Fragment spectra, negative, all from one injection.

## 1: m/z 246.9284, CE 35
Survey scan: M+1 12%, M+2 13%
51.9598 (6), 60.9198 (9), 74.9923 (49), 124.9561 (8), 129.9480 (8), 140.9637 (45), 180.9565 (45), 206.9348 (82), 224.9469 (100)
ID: Likely inorganic or metal-containing ion. RT = 21.3 min

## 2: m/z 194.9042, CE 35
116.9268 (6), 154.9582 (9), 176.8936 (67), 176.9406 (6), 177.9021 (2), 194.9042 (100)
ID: Likely inorganic or metal-containing ion. RT = 22.7 min

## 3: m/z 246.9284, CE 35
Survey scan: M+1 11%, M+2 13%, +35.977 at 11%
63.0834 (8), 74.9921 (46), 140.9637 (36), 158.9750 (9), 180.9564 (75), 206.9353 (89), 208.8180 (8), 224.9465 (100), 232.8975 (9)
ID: Likely inorganic or metal-containing ion. RT = 22.4 min

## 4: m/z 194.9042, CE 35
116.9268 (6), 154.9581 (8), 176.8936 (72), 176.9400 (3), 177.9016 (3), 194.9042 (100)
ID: Likely inorganic or metal-containing ion. RT = 21.1 min

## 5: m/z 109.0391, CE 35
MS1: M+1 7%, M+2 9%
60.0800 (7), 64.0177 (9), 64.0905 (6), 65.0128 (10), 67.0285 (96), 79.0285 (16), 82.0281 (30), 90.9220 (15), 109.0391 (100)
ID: Losses from the precursor: HCN to 82.0281, CH2O to 79.0285, C2H2O to 67.0285. RT = 22.5 min

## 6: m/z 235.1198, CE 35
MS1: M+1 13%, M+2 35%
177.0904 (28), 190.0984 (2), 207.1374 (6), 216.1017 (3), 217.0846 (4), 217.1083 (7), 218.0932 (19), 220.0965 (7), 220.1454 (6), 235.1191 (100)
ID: Ranked ion formulas (unconfirmed): C11H15N4O2- (60% of fragment height). The first would be C11H16N4O2 as [M-H]-. If C11H15N4O2-: fragments: 218.0932 C11H12N3O2-, 190.0984 C10H12N3O-. RT = 23.0 min

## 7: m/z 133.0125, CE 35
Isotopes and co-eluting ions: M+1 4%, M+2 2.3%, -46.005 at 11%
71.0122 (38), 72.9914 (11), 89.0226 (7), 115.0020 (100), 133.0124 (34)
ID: Losses from the precursor: H2O to 115.0020, C2H4O2 to 72.9914. RT = 21.2 min

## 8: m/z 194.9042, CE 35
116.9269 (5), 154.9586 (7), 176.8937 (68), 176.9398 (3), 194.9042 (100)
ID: Likely inorganic or metal-containing ion. RT = 21.9 min

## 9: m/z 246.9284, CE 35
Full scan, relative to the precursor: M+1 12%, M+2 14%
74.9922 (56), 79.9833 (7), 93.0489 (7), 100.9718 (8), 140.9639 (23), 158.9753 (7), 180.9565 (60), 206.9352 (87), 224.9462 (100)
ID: Likely inorganic or metal-containing ion. RT = 22.8 min

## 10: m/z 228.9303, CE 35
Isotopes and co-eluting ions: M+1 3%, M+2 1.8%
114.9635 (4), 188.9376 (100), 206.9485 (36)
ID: Likely inorganic or metal-containing ion. RT = 22.7 min

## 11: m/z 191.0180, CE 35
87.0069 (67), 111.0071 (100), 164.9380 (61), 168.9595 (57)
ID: Composition C6H7O7-; not identified further. This scan alone may not settle the call. Some main peaks are unassigned, so the spectrum may be mixed. The spectrum may be mixed. RT = 22.9 min

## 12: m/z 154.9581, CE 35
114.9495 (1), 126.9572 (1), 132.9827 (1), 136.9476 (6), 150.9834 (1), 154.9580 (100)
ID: Likely inorganic or metal-containing ion. RT = 22.2 min

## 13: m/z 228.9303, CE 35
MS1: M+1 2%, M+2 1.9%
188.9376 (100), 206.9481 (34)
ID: Likely inorganic or metal-containing ion. RT = 21.9 min

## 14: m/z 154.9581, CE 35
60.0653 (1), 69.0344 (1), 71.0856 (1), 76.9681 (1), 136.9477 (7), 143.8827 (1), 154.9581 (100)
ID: Likely inorganic or metal-containing ion. RT = 22.6 min

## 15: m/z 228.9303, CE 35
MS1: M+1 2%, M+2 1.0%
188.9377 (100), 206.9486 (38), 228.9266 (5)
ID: Likely inorganic or metal-containing ion. RT = 21.3 min

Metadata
Organism or sample type: Homo sapiens
MS platform: Thermo Q Exactive Orbitrap
Study design: Primary NK cells from human blood and mouse spleen were profiled by metabolomics either freshly isolated or after 3 days of IL-2/IL-15 culture. The design compares naive and cytokine-activated NK cells.
Preparation in this study: Cells rinsed in ice-cold ammonium acetate, extracted with 80% methanol, dried, resuspended in water/acetonitrile; ZIC-pHILIC HILIC column, Q-Exactive, polarity switching, MS1 resolution 70,000.
Material: primary NK cells from blood
Treatment: IL-2 and IL-15 stimulation
Time: day 3
Project: Primary human and mouse NK cell metabolomics
